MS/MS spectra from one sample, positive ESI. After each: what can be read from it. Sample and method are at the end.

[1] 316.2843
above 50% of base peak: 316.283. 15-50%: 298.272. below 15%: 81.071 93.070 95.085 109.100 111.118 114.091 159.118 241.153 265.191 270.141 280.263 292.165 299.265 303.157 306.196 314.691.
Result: Best ion formula, uncertain: C18H38NO3+. RT 5.2 min.

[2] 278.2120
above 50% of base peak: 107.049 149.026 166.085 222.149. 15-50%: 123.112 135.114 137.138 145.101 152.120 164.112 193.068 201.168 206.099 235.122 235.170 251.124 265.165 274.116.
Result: Likely formula C17H27NO2 ([M+H]+, ion C17H28NO2+). Some main peaks are unassigned, so the spectrum may be mixed. RT 5.2 min.

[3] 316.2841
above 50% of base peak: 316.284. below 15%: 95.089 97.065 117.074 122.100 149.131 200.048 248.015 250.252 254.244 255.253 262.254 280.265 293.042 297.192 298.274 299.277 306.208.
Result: Best ion formula, uncertain: C18H38NO3+. RT 5.2 min.

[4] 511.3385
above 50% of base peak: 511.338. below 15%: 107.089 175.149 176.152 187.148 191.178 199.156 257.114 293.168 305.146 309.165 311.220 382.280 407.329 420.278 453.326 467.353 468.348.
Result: Best ion formula, uncertain: C30H48NaO5+. Another ion of the same compound would help confirm this. RT 5.2 min.

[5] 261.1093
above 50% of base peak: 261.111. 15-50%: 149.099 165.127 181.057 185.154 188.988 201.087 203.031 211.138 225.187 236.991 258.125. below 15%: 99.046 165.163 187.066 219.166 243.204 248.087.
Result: The ion is C13H18NaO4+. Another ion of the same compound would help confirm this. RT 5.2 min.

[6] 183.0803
above 50% of base peak: 105.034 [C7H5O+ (loss of C6H6)] 183.081 [C13H11O+ precursor]. 15-50%: 106.037. below 15%: 95.093 97.992 101.058 107.038 115.007 119.002 123.082 127.114 131.086 133.019 142.069 150.042 155.074 165.095 171.110.
Result: [M+H]+ of C13H10O; best candidate, uncertain: Benzophenone, O=C(c1ccccc1)c1ccccc1. RT 5.3 min.
Possible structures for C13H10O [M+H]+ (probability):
Benzophenone, O=C(c1ccccc1)c1ccccc1: 56%
something else: 44%

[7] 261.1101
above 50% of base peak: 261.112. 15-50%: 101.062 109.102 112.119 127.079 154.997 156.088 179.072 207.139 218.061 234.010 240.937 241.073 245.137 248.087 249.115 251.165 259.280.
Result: The ion is C13H18NaO4+. Another ion of the same compound would help confirm this. Some main peaks are unassigned, so the spectrum may be mixed. RT 5.2 min.

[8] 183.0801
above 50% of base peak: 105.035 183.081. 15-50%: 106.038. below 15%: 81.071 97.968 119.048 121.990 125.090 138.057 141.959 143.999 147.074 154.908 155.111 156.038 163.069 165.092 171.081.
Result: Best ion formula, uncertain: C13H11O+. RT 5.2 min.

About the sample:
Species: Homo sapiens
MS platform: maXis
Preparation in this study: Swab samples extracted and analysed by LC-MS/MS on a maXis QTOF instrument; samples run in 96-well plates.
Run details: material: skin of right hand
Title: Amazon skin and environmental samples
Keywords: Amazon, skin, environment
